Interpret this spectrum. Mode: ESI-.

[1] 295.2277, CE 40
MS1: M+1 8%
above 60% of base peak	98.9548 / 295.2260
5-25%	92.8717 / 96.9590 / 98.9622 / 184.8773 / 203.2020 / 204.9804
Tentative composition C18H31O3-. A better scan would help confirm this. Retention time: 1.0 min.

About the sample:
Organism or sample type: Homo sapiens
Instrument: Thermo Q Exactive HF hybrid Orbitrap
Study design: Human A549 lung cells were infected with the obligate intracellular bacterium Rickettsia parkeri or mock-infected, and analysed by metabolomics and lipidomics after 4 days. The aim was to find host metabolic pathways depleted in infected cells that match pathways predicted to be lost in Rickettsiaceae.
Treatment: mock infection (DMEM only)
Material: A549 cells
Time: 4 days
Strain: A549
Study: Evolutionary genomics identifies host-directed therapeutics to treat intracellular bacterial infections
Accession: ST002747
